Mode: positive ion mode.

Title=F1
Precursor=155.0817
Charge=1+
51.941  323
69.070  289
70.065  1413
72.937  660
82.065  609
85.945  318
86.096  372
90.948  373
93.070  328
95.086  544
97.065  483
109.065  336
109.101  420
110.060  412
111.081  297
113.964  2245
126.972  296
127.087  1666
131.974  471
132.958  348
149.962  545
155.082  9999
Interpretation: Ion formula C7H11N2O2+; adduct and structure open. It comes off at 1.9 min.

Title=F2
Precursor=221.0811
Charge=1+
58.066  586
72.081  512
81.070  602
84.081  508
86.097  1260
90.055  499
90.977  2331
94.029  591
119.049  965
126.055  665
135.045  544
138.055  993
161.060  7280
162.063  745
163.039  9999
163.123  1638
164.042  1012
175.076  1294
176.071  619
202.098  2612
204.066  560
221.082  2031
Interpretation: Mass differences fit CH2O2 to 175.076, C2H4O2 to 161.060. Fragments with one fitting formula: 126.055 C6H8NO2+, 86.097 C5H12N+, 84.081 C5H10N+, 81.070 C6H9+, 72.081 C4H10N+, 58.066 C3H8N+. No formula scored well. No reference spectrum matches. It comes off at 1.9 min.

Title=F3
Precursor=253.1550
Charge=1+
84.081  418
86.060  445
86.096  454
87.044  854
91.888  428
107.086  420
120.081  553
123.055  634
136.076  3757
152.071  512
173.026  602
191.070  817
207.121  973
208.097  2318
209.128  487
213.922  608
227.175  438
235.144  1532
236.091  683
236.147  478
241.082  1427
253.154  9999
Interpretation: Best ion formula, uncertain: C13H21N2O3+. Estimated probability 0.80. It comes off at 1.9 min.
Peaks: m/z 84.081 C5H10N+ | m/z 86.060 C4H8NO+ | m/z 86.096 C5H12N+ | m/z 87.044 C4H7O2+ | m/z 107.086 C8H11+ | m/z 120.081 C8H10N+ | m/z 123.055 C6H7N2O+ | m/z 136.076 C8H10NO+ | m/z 152.071 C8H10NO2+ | m/z 208.097 C11H14NO3+ loss of C2H7N | m/z 209.128 C11H17N2O2+ loss of C2H4O | m/z 235.144 C13H19N2O2+ loss of H2O | m/z 253.154 C13H21N2O3+ precursor

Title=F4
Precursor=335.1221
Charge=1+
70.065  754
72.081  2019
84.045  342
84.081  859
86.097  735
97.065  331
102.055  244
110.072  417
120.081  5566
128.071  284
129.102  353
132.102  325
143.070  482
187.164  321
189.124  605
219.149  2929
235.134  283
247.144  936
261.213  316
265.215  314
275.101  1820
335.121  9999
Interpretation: Mass differences fit C2H4O2 to 275.101. Fragments with one fitting formula: 143.070 C7H11O3+, 132.102 C6H14NO2+, 129.102 C6H13N2O+, 128.071 C6H10NO2+, 120.081 C8H10N+, 110.072 C5H8N3+, 97.065 C6H9O+, 86.097 C5H12N+, 84.081 C5H10N+, 84.045 C4H6NO+, 72.081 C4H10N+, 70.065 C4H8N+. Often a marker: 120.081 (phenylalanine immonium), 84.081 (lysine or pipecolate immonium); isomers are possible. No formula scored well. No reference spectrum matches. It comes off at 1.9 min.

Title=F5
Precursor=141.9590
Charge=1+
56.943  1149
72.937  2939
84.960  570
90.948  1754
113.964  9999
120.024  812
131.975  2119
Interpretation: Likely inorganic or metal-containing ion. Estimated probability 0.80. It comes off at 1.9 min.

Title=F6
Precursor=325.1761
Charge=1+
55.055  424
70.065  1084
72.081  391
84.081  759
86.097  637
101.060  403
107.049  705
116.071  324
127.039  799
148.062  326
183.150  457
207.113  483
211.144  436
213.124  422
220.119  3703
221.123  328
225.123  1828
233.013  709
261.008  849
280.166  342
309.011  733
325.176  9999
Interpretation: Best ion formula, uncertain: C16H25N2O5+. A better scan would help confirm this. Estimated probability 0.82. It comes off at 2.0 min.
Peaks: m/z 55.055 C4H7+ | m/z 70.065 C4H8N+ | m/z 72.081 C4H10N+ | m/z 84.081 C5H10N+ | m/z 86.097 C5H12N+ | m/z 101.060 C5H9O2+ | m/z 107.049 C7H7O+ | m/z 116.071 C5H10NO2+ | m/z 127.039 C6H7O3+ | m/z 183.150 C10H19N2O+ | m/z 207.113 C11H15N2O2+ | m/z 211.144 C11H19N2O2+ | m/z 213.124 C10H17N2O3+ | m/z 225.123 C11H17N2O3+ | m/z 325.176 C16H25N2O5+ precursor

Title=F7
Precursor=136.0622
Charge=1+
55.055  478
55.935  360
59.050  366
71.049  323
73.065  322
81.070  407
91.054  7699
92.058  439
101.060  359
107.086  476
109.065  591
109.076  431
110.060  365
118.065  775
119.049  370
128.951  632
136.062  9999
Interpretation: Best ion formula, uncertain: C5H6N5+. It comes off at 2.0 min.

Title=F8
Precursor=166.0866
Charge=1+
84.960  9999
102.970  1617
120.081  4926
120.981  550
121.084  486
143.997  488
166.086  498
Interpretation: Ion formula C9H12NO2+; adduct and structure open. Much of the strong signal is not assigned to this ion. It comes off at 2.0 min.

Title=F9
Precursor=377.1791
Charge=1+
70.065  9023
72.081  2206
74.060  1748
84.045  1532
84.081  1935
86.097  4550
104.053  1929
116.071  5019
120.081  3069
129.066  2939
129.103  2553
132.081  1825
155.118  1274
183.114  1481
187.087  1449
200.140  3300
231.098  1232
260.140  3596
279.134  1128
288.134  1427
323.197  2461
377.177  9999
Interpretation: Fragments with one fitting formula: 155.118 C8H15N2O+, 132.081 C9H10N+, 129.103 C6H13N2O+, 129.066 C5H9N2O2+, 120.081 C8H10N+, 116.071 C5H10NO2+, 86.097 C5H12N+, 84.081 C5H10N+, 84.045 C4H6NO+, 74.060 C3H8NO+, 72.081 C4H10N+, 70.065 C4H8N+. Often a marker: 120.081 (phenylalanine immonium), 86.097 (leucine or isoleucine immonium), 84.081 (lysine or pipecolate immonium); isomers are possible. No formula scored well. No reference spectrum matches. It comes off at 2.0 min.

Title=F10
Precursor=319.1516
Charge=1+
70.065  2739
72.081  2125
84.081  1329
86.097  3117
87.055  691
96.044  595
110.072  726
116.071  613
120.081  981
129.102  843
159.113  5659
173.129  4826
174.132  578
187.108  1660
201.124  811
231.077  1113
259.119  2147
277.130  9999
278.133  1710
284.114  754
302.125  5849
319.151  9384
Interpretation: Best ion formula, uncertain: C14H19N6O3+. A better scan would help confirm this. Estimated probability 0.75. It comes off at 2.0 min.
Peaks: m/z 70.065 C4H8N+ | m/z 72.081 C4H10N+ | m/z 84.081 C5H10N+ | m/z 86.097 C5H12N+ | m/z 87.055 C3H7N2O+ | m/z 96.044 C5H6NO+ | m/z 110.072 C5H8N3+ | m/z 116.071 C5H10NO2+ | m/z 120.081 C8H10N+ | m/z 129.102 C6H13N2O+ | m/z 159.113 C7H15N2O2+ | m/z 187.108 C8H15N2O3+ | m/z 231.077 C12H11N2O3+ loss of C2H8N4 | m/z 259.119 C13H15N4O2+ loss of CH4N2O | m/z 277.130 C13H17N4O3+ loss of CH2N2 | m/z 284.114 C14H14N5O2+ loss of H2O + NH3 | m/z 302.125 C14H16N5O3+ loss of NH3 | m/z 319.151 C14H19N6O3+ precursor

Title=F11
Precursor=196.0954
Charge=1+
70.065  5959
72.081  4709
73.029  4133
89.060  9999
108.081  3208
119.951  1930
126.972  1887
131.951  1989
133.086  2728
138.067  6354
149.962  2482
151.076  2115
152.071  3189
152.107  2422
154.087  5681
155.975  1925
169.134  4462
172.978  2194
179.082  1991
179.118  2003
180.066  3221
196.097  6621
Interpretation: Best ion formula, uncertain: C8H15NNaO3+. Another ion of the same compound would help confirm this. It comes off at 2.0 min.

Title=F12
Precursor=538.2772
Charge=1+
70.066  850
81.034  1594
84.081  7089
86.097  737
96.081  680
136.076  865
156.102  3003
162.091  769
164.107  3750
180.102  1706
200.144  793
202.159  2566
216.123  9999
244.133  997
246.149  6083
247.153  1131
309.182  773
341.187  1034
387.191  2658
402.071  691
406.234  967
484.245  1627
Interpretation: Mass differences fit 3 H2O to 484.245. Fragments with one fitting formula: 164.107 C10H14NO+, 156.102 C8H14NO2+, 136.076 C8H10NO+, 96.081 C6H10N+, 86.097 C5H12N+, 84.081 C5H10N+, 81.034 C5H5O+, 70.066 C4H8N+. Often a marker: 84.081 (lysine or pipecolate immonium); isomers are possible. Tentative formulas, best first: C26H40N3O9+ (score 0.11, explains 100%). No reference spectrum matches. It comes off at 2.0 min.

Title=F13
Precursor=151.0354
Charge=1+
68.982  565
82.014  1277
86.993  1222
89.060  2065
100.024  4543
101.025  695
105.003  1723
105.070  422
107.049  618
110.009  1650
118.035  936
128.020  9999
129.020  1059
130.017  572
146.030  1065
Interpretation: Likely magnesium adduct ion: MgC5H7N2O2+. Estimated probability 0.79. It comes off at 2.0 min.

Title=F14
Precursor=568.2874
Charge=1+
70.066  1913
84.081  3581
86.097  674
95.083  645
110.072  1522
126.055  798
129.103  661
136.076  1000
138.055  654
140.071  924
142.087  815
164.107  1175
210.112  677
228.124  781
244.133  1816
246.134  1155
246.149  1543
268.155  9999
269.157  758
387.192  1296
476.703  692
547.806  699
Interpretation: Best ion formula, uncertain: C27H42N3O10+. A better scan would help confirm this. Estimated probability 0.67. It comes off at 2.0 min.
Ranked candidates for C27H41N3O10 [M+H]+: O=C(O)C(CCc1ccccc1)NC(CCCCNCC(=O)C(O)C(O)C(O)CO)C(=O)N1CCCC1C(=O)O (in silico): 13% | none of these: 87%
Peaks: m/z 70.066 C4H8N+ | m/z 84.081 C5H10N+ | m/z 86.097 C5H12N+ | m/z 110.072 C5H8N3+ | m/z 126.055 C6H8NO2+ | m/z 129.103 C6H13N2O+ | m/z 136.076 C8H10NO+ | m/z 138.055 C7H8NO2+ | m/z 140.071 C7H10NO2+ | m/z 142.087 C7H12NO2+ | m/z 164.107 C10H14NO+ | m/z 210.112 C11H16NO3+ | m/z 228.124 C11H18NO4+ | m/z 244.133 C15H18NO2+ | m/z 246.134 C11H20NO5+ | m/z 246.149 C15H20NO2+ | m/z 268.155 C14H22NO4+ | m/z 387.192 C21H27N2O5+

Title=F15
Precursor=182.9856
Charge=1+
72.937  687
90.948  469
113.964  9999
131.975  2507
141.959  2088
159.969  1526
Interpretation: Likely inorganic or metal-containing ion. Estimated probability 0.80. It comes off at 2.1 min.

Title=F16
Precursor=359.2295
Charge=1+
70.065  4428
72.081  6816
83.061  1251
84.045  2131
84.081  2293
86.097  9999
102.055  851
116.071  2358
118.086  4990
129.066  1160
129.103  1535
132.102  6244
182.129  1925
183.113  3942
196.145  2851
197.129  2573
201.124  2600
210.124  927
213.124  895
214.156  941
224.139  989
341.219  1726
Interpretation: Tentatively Gln-Val-Leu, CC(C)CC(NC(=O)C(NC(=O)C(N)CCC(N)=O)C(C)C)C(=O)O or a related isomer (C16H30N4O5, [M+H]+). Estimated probability 0.51. It comes off at 2.1 min.
Ranked candidates for C16H30N4O5 [M+H]+: Gln-Val-Leu, CC(C)CC(NC(=O)C(NC(=O)C(N)CCC(N)=O)C(C)C)C(=O)O: 17% | Gln-Val-Ile, CCC(C)C(NC(=O)C(NC(=O)C(N)CCC(N)=O)C(C)C)C(=O)O: 10% | Gln-Leu-Val, CC(C)CC(NC(=O)C(N)CCC(N)=O)C(=O)NC(C(=O)O)C(C)C: 5% | none of these: 68%
Peaks: m/z 70.065 C4H8N+ | m/z 72.081 C4H10N+ | m/z 83.061 C4H7N2+ | m/z 84.045 C4H6NO+ | m/z 84.081 C5H10N+ | m/z 86.097 C5H12N+ | m/z 102.055 C4H8NO2+ | m/z 116.071 C5H10NO2+ | m/z 118.086 C5H12NO2+ | m/z 129.066 C5H9N2O2+ | m/z 129.103 C6H13N2O+ | m/z 132.102 C6H14NO2+ | m/z 182.129 C9H16N3O+ | m/z 183.113 C9H15N2O2+ | m/z 196.145 C10H18N3O+ | m/z 197.129 C10H17N2O2+ | m/z 201.124 C9H17N2O3+ | m/z 210.124 C10H16N3O2+ | m/z 213.124 C10H17N2O3+ | m/z 214.156 C10H20N3O2+ | m/z 224.139 C11H18N3O2+ | m/z 341.219 C16H29N4O4+ loss of H2O

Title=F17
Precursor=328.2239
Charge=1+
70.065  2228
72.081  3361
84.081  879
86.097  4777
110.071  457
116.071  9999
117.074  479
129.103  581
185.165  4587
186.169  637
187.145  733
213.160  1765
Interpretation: Tentatively Leu-Val-Pro, CC(C)CC(N)C(=O)NC(C(=O)N1CCCC1C(=O)O)C(C)C or a related isomer (C16H29N3O4, [M+H]+). Likely class: Carboxylic acids and derivatives. Estimated probability 0.52. It comes off at 2.1 min.
Ranked candidates for C16H29N3O4 [M+H]+: Ile-Val-Pro, CCC(C)C(N)C(=O)NC(C(=O)N1CCCC1C(=O)O)C(C)C: 10% | Val-Ile-Pro, CCC(C)C(NC(=O)C(N)C(C)C)C(=O)N1CCCC1C(=O)O: 8% | Leu-Val-Pro, CC(C)CC(N)C(=O)NC(C(=O)N1CCCC1C(=O)O)C(C)C: 6% | Val-Leu-Pro, CC(C)CC(NC(=O)C(N)C(C)C)C(=O)N1CCCC1C(=O)O: 4% | none of these: 72%
Peaks: m/z 70.065 C4H8N+ | m/z 72.081 C4H10N+ | m/z 84.081 C5H10N+ | m/z 86.097 C5H12N+ | m/z 110.071 C5H8N3+ | m/z 116.071 C5H10NO2+ | m/z 129.103 C6H13N2O+ | m/z 185.165 C10H21N2O+ | m/z 187.145 C9H19N2O2+ | m/z 213.160 C11H21N2O2+

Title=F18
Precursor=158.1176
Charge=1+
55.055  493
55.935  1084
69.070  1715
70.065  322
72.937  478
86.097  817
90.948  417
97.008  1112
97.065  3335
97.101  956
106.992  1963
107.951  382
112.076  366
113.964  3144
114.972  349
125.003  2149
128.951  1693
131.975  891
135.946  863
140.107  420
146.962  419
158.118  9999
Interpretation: Ion C8H16NO2+, likely [M+H]+ of C8H15NO2; structure open. It comes off at 2.1 min.

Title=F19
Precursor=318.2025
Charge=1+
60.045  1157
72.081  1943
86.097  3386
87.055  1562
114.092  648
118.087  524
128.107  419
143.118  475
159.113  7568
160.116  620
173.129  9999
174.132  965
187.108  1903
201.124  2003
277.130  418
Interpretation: Tentatively Ser-Val-Leu, CC(C)CC(NC(=O)C(NC(=O)C(N)CO)C(C)C)C(=O)O or a related isomer (C14H27N3O5, [M+H]+). Likely class: Carboxylic acids and derivatives. Estimated probability 0.52. It comes off at 2.1 min.
Ranked candidates for C14H27N3O5 [M+H]+: Ser-Val-Ile, CCC(C)C(NC(=O)C(NC(=O)C(N)CO)C(C)C)C(=O)O: 20% | Ser-Val-Leu, CC(C)CC(NC(=O)C(NC(=O)C(N)CO)C(C)C)C(=O)O: 15% | Ser-Leu-Val, CC(C)CC(NC(=O)C(N)CO)C(=O)NC(C(=O)O)C(C)C: 7% | none of these: 58%
Peaks: m/z 60.045 C2H6NO+ | m/z 72.081 C4H10N+ | m/z 86.097 C5H12N+ | m/z 87.055 C3H7N2O+ | m/z 114.092 C6H12NO+ | m/z 118.087 C5H12NO2+ | m/z 128.107 C7H14NO+ | m/z 143.118 C7H15N2O+ | m/z 159.113 C7H15N2O2+ | m/z 173.129 C8H17N2O2+ | m/z 187.108 C8H15N2O3+ | m/z 201.124 C9H17N2O3+

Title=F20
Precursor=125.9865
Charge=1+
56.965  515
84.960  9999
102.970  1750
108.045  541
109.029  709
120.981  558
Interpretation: Likely calcium adduct ion: CaC3H4NO2+. Estimated probability 0.65. It comes off at 2.1 min.

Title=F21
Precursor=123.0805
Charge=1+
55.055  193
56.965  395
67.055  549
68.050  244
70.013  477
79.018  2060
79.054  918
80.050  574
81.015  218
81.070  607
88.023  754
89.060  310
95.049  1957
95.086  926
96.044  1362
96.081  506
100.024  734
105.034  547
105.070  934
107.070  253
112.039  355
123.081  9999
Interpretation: Ion C8H11O+, likely [M+H]+ of C8H10O; structure open. Estimated probability 0.83. It comes off at 2.1 min.
Ranked candidates for C8H10O [M+H]+: 1-Phenylethanol, CC(O)c1ccccc1: 12% | 2-Phenylethanol, OCCc1ccccc1: 5% | 2-Methylbenzyl alcohol, Cc1ccccc1CO: 5% | none of these: 78%
Peaks: m/z 55.055 C4H7+ loss of C4H4O | m/z 67.055 C5H7+ loss of C3H4O | m/z 79.018 C5H3O+ loss of C3H8 | m/z 79.054 C6H7+ loss of C2H4O | m/z 81.070 C6H9+ loss of C2H2O | m/z 95.049 C6H7O+ loss of C2H4 | m/z 95.086 C7H11+ loss of CO | m/z 105.070 C8H9+ loss of H2O | m/z 123.081 C8H11O+ precursor

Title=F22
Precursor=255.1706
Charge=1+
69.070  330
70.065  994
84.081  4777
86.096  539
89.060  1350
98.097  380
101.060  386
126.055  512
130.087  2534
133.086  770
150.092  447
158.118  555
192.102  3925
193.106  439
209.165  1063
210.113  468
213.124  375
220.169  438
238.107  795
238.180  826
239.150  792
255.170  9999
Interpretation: Ion C13H23N2O3+, likely [M+H]+ of C13H22N2O3; structure open. Estimated probability 0.73. It comes off at 2.1 min.
Ranked candidates for C13H22N2O3 [M+H]+: 2-amino-6-(3-cyclobut-2-en-1-ylpropanoylamino)hexanoic acid, NC(CCCCNC(=O)CCC1C=CC1)C(=O)O: 6% | 1-(piperidine-2-carbonylamino)cyclohexane-1-carboxylic acid, O=C(NC1(C(=O)O)CCCCC1)C1CCCCN1: 5% | none of these: 89%
Peaks: m/z 69.070 C5H9+ | m/z 70.065 C4H8N+ | m/z 84.081 C5H10N+ | m/z 86.096 C5H12N+ | m/z 98.097 C6H12N+ | m/z 101.060 C5H9O2+ | m/z 126.055 C6H8NO2+ | m/z 130.087 C6H12NO2+ | m/z 150.092 C9H12NO+ | m/z 158.118 C8H16NO2+ loss of C5H7NO | m/z 192.102 C11H14NO2+ loss of C2H9NO | m/z 209.165 C12H21N2O+ loss of CH2O2 | m/z 210.113 C11H16NO3+ loss of C2H7N | m/z 213.124 C10H17N2O3+ loss of C3H6 | m/z 255.170 C13H23N2O3+ precursor
